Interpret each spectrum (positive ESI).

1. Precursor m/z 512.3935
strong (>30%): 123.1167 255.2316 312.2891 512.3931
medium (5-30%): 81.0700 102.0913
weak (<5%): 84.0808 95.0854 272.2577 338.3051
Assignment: Ion C29H54NO6+, likely [M+H]+ of C29H53NO6; structure open. (p = 0.77). Observed at 319 s.
Assigned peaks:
81.0700 C6H9+
84.0808 C5H10N+
102.0913 C5H12NO+
123.1167 C9H15+
255.2316 C16H31O2+
312.2891 C19H38NO2+
338.3051 C21H40NO2+ loss of C8H14O4
512.3931 C29H54NO6+ (precursor)
Possible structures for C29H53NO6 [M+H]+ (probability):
CCCCCCCCCCCCCC(=O)OCCN1C(C)(C)CC(OC(=O)CCC(=O)O)CC1(C)C (in silico) 0.17
other 0.83

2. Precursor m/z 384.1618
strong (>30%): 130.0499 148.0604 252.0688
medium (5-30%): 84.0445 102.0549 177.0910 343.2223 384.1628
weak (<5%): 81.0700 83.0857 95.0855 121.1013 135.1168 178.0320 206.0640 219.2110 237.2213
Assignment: Ion C22H26NO3S+, likely [M+H]+ of C22H25NO3S; structure open. This scan alone may not settle the call. (p = 0.84). Observed at 320 s.
Assigned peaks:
84.0445 C4H6NO+
102.0549 C4H8NO2+
130.0499 C5H8NO3+
177.0910 C11H13O2+
252.0688 C12H14NO3S+ loss of C10H12
384.1628 C22H26NO3S+ (precursor)

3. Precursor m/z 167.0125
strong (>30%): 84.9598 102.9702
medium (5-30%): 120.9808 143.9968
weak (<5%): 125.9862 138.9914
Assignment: Reads as inorganic or metal-containing ion. (p = 0.80). Observed at 324 s.

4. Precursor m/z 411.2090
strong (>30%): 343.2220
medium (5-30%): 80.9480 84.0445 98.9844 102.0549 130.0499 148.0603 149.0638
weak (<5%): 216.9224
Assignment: By mass alone: 148.0603 C5H10NO4+, 130.0499 C5H8NO3+, 102.0549 C4H8NO2+, 84.0445 C4H6NO+. Observed at 325 s.

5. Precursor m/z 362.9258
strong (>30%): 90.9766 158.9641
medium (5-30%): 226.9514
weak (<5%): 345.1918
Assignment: Reads as inorganic or metal-containing ion. (p = 0.80). Observed at 326 s.

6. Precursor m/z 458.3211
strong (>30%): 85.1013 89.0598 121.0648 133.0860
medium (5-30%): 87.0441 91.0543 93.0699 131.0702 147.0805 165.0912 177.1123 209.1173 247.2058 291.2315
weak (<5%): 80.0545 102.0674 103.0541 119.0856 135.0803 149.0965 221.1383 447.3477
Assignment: Candidate ion formulas, none certain: C23H44N3O6+ (score 0.10, explains 97%). By mass alone: 165.0912 C10H13O2+, 133.0860 C6H13O3+, 131.0702 C6H11O3+, 121.0648 C8H9O+, 93.0699 C7H9+, 91.0543 C7H7+, 89.0598 C4H9O2+, 87.0441 C4H7O2+, 85.1013 C6H13+. Commonly read as 133.0860 (polyethylene glycol unit), 89.0598 (polyethylene glycol unit), though other structures fit. Observed at 328 s.

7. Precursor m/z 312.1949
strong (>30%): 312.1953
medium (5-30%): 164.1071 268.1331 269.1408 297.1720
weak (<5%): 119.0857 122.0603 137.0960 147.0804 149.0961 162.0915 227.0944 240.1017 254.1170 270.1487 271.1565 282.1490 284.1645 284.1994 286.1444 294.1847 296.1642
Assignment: [M+H]+ of C20H25NO2; a weak lead is CC1=CC(=O)C(C(C)C)=CC1=Nc1cc(C(C)C)c(O)cc1C or something close to it. (p = 0.51). Observed at 328 s.
Assigned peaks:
137.0960 C9H13O+ loss of C11H13NO
162.0915 C10H12NO+ loss of C10H14O
164.1071 C10H14NO+ loss of C10H12O
240.1017 C15H14NO2+ loss of C5H12
254.1170 C16H16NO2+ loss of C4H10
268.1331 C17H18NO2+ loss of C3H8
269.1408 C17H19NO2+•
270.1487 C17H20NO2+ loss of C3H6
282.1490 C18H20NO2+ loss of C2H6
284.1645 C18H22NO2+ loss of C2H4
296.1642 C19H22NO2+ loss of CH4
297.1720 C19H23NO2+•
312.1953 C20H26NO2+ (precursor)
Possible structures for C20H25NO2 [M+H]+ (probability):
CC1=CC(=O)C(C(C)C)=CC1=Nc1cc(C(C)C)c(O)cc1C 0.41
other 0.59

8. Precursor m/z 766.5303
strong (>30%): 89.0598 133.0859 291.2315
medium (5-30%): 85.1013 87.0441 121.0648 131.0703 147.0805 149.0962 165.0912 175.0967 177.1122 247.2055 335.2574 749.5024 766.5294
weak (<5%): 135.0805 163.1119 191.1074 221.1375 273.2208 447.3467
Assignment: [M+NH4]+ of C39H72O13; a weak lead is CCCCCCCCCc1ccc(OCCOCCOCCOCCOCCOCCOCCOCCOCCOCCOCCOCCO)cc1 or something close to it. (p = 0.52). Observed at 330 s.
Assigned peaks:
85.1013 C6H13+
87.0441 C4H7O2+
89.0598 C4H9O2+
121.0648 C8H9O+
131.0703 C6H11O3+
133.0859 C6H13O3+
147.0805 C10H11O+
149.0962 C10H13O+
163.1119 C11H15O+
165.0912 C10H13O2+
175.0967 C8H15O4+
177.1122 C8H17O4+
247.2055 C17H27O+
291.2315 C19H31O2+
335.2574 C21H35O3+
749.5024 C39H73O13+ loss of NH3
766.5294 C39H76NO13+ (precursor)
Possible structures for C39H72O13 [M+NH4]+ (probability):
CCCCCCCCCc1ccc(OCCOCCOCCOCCOCCOCCOCCOCCOCCOCCOCCOCCO)cc1 0.33
CCCCCCC(C)(C)c1ccc(OCCOCCOCCOCCOCCOCCOCCOCCOCCOCCOCCOCCO)cc1 0.04
other 0.63

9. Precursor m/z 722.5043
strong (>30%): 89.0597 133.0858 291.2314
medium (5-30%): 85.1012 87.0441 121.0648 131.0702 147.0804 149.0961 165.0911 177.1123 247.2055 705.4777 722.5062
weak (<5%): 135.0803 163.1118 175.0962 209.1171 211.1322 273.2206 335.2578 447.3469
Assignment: [M+NH4]+ of C37H68O12; a weak lead is CCCCCCCCCc1ccc(OCCOCCOCCOCCOCCOCCOCCOCCOCCOCCOCCO)cc1 or something close to it. Likely class: Phenol ethers. (p = 0.52). Observed at 331 s.
Assigned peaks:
85.1012 C6H13+
87.0441 C4H7O2+
89.0597 C4H9O2+
121.0648 C8H9O+
131.0702 C6H11O3+
133.0858 C6H13O3+
147.0804 C10H11O+
149.0961 C10H13O+
165.0911 C10H13O2+
175.0962 C8H15O4+
177.1123 C8H17O4+
247.2055 C17H27O+
273.2206 C19H29O+
291.2314 C19H31O2+
335.2578 C21H35O3+
705.4777 C37H69O12+ loss of NH3
722.5062 C37H72NO12+ (precursor)
Possible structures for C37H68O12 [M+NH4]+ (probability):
CCCCCCCCCc1ccc(OCCOCCOCCOCCOCCOCCOCCOCCOCCOCCOCCO)cc1 0.37
CCCCCCC(C)(C)c1ccc(OCCOCCOCCOCCOCCOCCOCCOCCOCCOCCOCCO)cc1 0.11
CCC(C)CCC(CC)c1ccc(OCCOCCOCCOCCOCCOCCOCCOCCOCCOCCOCCO)cc1 0.06
other 0.46

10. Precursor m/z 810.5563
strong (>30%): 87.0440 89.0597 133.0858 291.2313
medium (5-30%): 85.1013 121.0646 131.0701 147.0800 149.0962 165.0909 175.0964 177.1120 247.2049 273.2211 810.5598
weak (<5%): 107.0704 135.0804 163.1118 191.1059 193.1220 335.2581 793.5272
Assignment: [M+NH4]+ of C41H76O14; a weak lead is CCCCCCCCCc1ccc(OCCOCCOCCOCCOCCOCCOCCOCCOCCOCCOCCOCCOCCO)cc1 or something close to it. Likely class: Phenol ethers. (p = 0.52). Observed at 331 s.
Assigned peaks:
85.1013 C6H13+
87.0440 C4H7O2+
89.0597 C4H9O2+
121.0646 C8H9O+
131.0701 C6H11O3+
133.0858 C6H13O3+
147.0800 C10H11O+
149.0962 C10H13O+
165.0909 C10H13O2+
175.0964 C8H15O4+
177.1120 C8H17O4+
247.2049 C17H27O+
273.2211 C19H29O+
291.2313 C19H31O2+
810.5598 C41H80NO14+ (precursor)
Possible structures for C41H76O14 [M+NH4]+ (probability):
CCCCCCCCCc1ccc(OCCOCCOCCOCCOCCOCCOCCOCCOCCOCCOCCOCCOCCO)cc1 0.23
CCCCCCC(C)(C)c1ccc(OCCOCCOCCOCCOCCOCCOCCOCCOCCOCCOCCOCCOCCO)cc1 0.05
CCC(C)CCC(CC)c1ccc(OCCOCCOCCOCCOCCOCCOCCOCCOCCOCCOCCOCCOCCO)cc1 0.05
CCCCCC(C)(CC)c1ccc(OCCOCCOCCOCCOCCOCCOCCOCCOCCOCCOCCOCCOCCO)cc1 0.03
other 0.64

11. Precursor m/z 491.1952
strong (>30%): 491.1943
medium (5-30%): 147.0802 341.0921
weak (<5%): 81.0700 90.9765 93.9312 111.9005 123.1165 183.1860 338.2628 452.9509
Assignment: Candidate ion formulas, none certain: C23H31N4O6S+ (score 0.08, explains 62%). By mass alone: 123.1165 C9H15+, 81.0700 C6H9+. Observed at 332 s.

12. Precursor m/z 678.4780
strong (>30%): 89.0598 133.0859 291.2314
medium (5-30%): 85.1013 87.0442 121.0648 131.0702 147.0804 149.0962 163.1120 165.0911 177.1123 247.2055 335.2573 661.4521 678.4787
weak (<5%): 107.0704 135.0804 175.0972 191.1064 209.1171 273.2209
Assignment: [M+NH4]+ of C35H64O11; a weak lead is CCCCCCCCCc1ccc(OCCOCCOCCOCCOCCOCCOCCOCCOCCOCCO)cc1 or something close to it. Likely class: Phenol ethers. (p = 0.52). Observed at 333 s.
Assigned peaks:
85.1013 C6H13+
87.0442 C4H7O2+
89.0598 C4H9O2+
121.0648 C8H9O+
131.0702 C6H11O3+
133.0859 C6H13O3+
135.0804 C9H11O+
147.0804 C10H11O+
149.0962 C10H13O+
163.1120 C11H15O+
165.0911 C10H13O2+
175.0972 C8H15O4+
177.1123 C8H17O4+
191.1064 C12H15O2+
247.2055 C17H27O+
273.2209 C19H29O+
291.2314 C19H31O2+
335.2573 C21H35O3+
661.4521 C35H65O11+ loss of NH3
678.4787 C35H68NO11+ (precursor)
Possible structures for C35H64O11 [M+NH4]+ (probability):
CCCCCCCCCc1ccc(OCCOCCOCCOCCOCCOCCOCCOCCOCCOCCO)cc1 0.18
CCCCCCC(C)(C)c1ccc(OCCOCCOCCOCCOCCOCCOCCOCCOCCOCCO)cc1 0.14
CC(C)CC(C)CC(C)c1ccc(OCCOCCOCCOCCOCCOCCOCCOCCOCCOCCO)cc1 0.06
other 0.62

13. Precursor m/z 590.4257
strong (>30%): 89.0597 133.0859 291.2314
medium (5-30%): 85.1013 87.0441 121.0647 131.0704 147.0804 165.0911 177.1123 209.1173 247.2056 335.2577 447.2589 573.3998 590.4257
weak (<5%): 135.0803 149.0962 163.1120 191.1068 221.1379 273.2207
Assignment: [M+NH4]+ of C31H56O9; a weak lead is CCCCCCCCCc1ccc(OCCOCCOCCOCCOCCOCCOCCOCCO)cc1 or something close to it. Likely class: Phenol ethers. (p = 0.52). Observed at 333 s.
Assigned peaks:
85.1013 C6H13+
87.0441 C4H7O2+
121.0647 C8H9O+
131.0704 C6H11O3+
147.0804 C10H11O+
149.0962 C10H13O+
165.0911 C10H13O2+
191.1068 C12H15O2+
209.1173 C12H17O3+
247.2056 C17H27O+
291.2314 C19H31O2+
447.2589 C22H39O9+ loss of C9H21N
573.3998 C31H57O9+ loss of NH3
590.4257 C31H60NO9+ (precursor)
Possible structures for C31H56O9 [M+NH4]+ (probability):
CCCCCCCCCc1ccc(OCCOCCOCCOCCOCCOCCOCCOCCO)cc1 0.30
CCCCCCC(C)(C)c1ccc(OCCOCCOCCOCCOCCOCCOCCOCCO)cc1 0.20
other 0.50

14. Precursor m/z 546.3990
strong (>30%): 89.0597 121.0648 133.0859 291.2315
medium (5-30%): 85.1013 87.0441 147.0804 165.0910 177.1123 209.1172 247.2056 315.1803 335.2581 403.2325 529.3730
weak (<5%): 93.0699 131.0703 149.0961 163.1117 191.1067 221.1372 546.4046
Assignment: [M+NH4]+ of C29H52O8; a weak lead is CCCCCCCCCc1ccc(OCCOCCOCCOCCOCCOCCOCCO)cc1 or something close to it. Likely class: Benzene and substituted derivatives. (p = 0.52). Observed at 334 s.
Assigned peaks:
85.1013 C6H13+
87.0441 C4H7O2+
121.0648 C8H9O+
147.0804 C10H11O+
149.0961 C10H13O+
165.0910 C10H13O2+
209.1172 C12H17O3+
247.2056 C17H27O+
291.2315 C19H31O2+
315.1803 C16H27O6+
403.2325 C20H35O8+ loss of C9H21N
529.3730 C29H53O8+ loss of NH3
546.4046 C29H56NO8+ (precursor)
Possible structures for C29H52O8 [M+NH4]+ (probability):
CCCCCCCCCc1ccc(OCCOCCOCCOCCOCCOCCOCCO)cc1 0.22
CCCCCCC(C)(C)c1ccc(OCCOCCOCCOCCOCCOCCOCCO)cc1 0.18
other 0.60

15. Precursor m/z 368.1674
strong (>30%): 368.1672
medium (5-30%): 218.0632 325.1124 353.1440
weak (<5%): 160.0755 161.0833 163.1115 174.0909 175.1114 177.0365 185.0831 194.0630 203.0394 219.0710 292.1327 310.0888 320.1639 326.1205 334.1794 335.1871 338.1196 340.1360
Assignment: Ion C22H26NO2S+, likely [M+H]+ of C22H25NO2S; structure open. (p = 0.81). Observed at 335 s.
Assigned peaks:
194.0630 C10H12NOS+ loss of C12H14O
218.0632 C12H12NOS+ loss of C10H14O
219.0710 C12H13NOS+•
292.1327 C19H18NO2+ loss of C3H8S
310.0888 C18H16NO2S+ loss of C4H10
320.1639 C21H22NO2+ loss of CH4S
325.1124 C19H19NO2S+•
335.1871 C22H25NO2+•
353.1440 C21H23NO2S+•
368.1672 C22H26NO2S+ (precursor)

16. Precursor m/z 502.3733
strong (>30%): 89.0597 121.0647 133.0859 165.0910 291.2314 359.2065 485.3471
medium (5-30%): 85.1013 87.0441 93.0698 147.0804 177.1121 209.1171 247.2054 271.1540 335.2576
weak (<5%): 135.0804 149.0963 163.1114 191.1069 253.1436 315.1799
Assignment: [M+NH4]+ of C27H48O7; a weak lead is CCCCCCCCCc1ccc(OCCOCCOCCOCCOCCOCCO)cc1 or something close to it. Likely class: Benzene and substituted derivatives. (p = 0.51). Observed at 336 s.
Assigned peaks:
85.1013 C6H13+
87.0441 C4H7O2+
93.0698 C7H9+
121.0647 C8H9O+
147.0804 C10H11O+
165.0910 C10H13O2+
209.1171 C12H17O3+
247.2054 C17H27O+
271.1540 C14H23O5+
359.2065 C18H31O7+ loss of C9H21N
485.3471 C27H49O7+ loss of NH3
Possible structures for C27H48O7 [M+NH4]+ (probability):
CCCCCCC(C)(C)c1ccc(OCCOCCOCCOCCOCCOCCO)cc1 0.21
CCCCCCCCCc1ccc(OCCOCCOCCOCCOCCOCCO)cc1 0.14
other 0.65

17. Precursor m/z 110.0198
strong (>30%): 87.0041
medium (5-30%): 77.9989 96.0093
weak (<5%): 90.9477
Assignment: Probably not a sample metabolite as such: magnesium adduct ion, MgC2H4N3O+. (p = 0.92). Observed at 337 s.

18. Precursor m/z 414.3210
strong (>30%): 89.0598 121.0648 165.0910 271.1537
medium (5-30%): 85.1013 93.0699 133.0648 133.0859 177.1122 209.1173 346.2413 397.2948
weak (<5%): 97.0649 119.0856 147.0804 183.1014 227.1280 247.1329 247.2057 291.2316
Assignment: Ion C23H44NO5+, likely [M+NH4]+ of C23H40O5; structure open. (p = 1.00). Observed at 337 s.
Assigned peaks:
85.1013 C6H13+
93.0699 C7H9+
121.0648 C8H9O+
133.0648 C9H9O+
147.0804 C10H11O+
165.0910 C10H13O2+
209.1173 C12H17O3+
271.1537 C14H23O5+ loss of C9H21N
397.2948 C23H41O5+ loss of NH3
Possible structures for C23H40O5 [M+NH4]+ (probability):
CCCCCCC(C)(C)c1ccc(OCCOCCOCCOCCO)cc1 0.30
other 0.70

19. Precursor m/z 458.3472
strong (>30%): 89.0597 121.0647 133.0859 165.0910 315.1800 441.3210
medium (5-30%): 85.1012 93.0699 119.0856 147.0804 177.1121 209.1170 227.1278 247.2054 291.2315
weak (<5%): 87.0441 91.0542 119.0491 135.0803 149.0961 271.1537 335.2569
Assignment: [M+NH4]+ of C25H44O6; a weak lead is CCCCCCCCCc1ccc(OCCOCCOCCOCCOCCO)cc1 or something close to it. Likely class: Benzene and substituted derivatives. (p = 0.51). Observed at 338 s.
Assigned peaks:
85.1012 C6H13+
93.0699 C7H9+
119.0856 C9H11+
121.0647 C8H9O+
147.0804 C10H11O+
165.0910 C10H13O2+
209.1170 C12H17O3+
227.1278 C12H19O4+
247.2054 C17H27O+
315.1800 C16H27O6+ loss of C9H21N
441.3210 C25H45O6+ loss of NH3
Possible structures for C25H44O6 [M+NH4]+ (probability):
CCCCCCC(C)(C)c1ccc(OCCOCCOCCOCCOCCO)cc1 0.28
CCCCCCCCCc1ccc(OCCOCCOCCOCCOCCO)cc1 0.14
other 0.58

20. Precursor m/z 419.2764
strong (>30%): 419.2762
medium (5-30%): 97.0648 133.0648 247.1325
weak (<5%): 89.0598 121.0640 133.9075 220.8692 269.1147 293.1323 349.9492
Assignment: Best ion formula, uncertain: C23H40NaO5+. This ion alone may not settle the call. (p = 0.87). Observed at 339 s.
Assigned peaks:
97.0648 C6H9O+
133.0648 C9H9O+
419.2762 C23H40NaO5+ (precursor)

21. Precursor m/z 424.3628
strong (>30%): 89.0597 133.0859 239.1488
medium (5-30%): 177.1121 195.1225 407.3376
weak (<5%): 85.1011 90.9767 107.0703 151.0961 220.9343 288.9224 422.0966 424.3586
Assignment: [M+NH4]+ of C22H46O6; probably Laureth-5, CCCCCCCCCCCCOCCOCCOCCOCCOCCO or a near isomer. Likely class: Organooxygen compounds. (p = 0.77). Observed at 343 s.
Assigned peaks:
195.1225 C8H19O5+
239.1488 C10H23O6+ loss of C12H27N
407.3376 C22H47O6+ loss of NH3
424.3586 C22H50NO6+ (precursor)
Possible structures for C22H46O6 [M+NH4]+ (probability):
Laureth-5, CCCCCCCCCCCCOCCOCCOCCOCCOCCO 0.49
CCCCCCCCCCC(C)OCCOCCOCCOCCOCCO 0.17
CCCCCCCCCC(CC)OCCOCCOCCOCCOCCO 0.09
CCCCCCCC(CCCC)OCCOCCOCCOCCOCCO 0.04
other 0.21

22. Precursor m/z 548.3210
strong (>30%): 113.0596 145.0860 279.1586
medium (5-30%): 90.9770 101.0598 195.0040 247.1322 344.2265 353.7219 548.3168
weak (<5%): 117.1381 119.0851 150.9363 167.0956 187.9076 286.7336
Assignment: Ion C30H46NO8+, likely [M+NH4]+ of C30H42O8; structure open. Likely class: Benzene and substituted derivatives. (p = 0.88). Observed at 344 s.
Assigned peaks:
101.0598 C5H9O2+
113.0596 C6H9O2+
119.0851 C9H11+
145.0860 C7H13O3+
247.1322 C15H19O3+
279.1586 C16H23O4+
548.3168 C30H46NO8+ (precursor)

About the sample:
Organism or sample type: Homo sapiens
Mass spectrometer: Q Exactive
Clinical group: no disease reported
Material: tooth powder
Method: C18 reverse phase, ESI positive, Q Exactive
Extract: methanol-water (1:1)
Title: phase2 1000 teeth
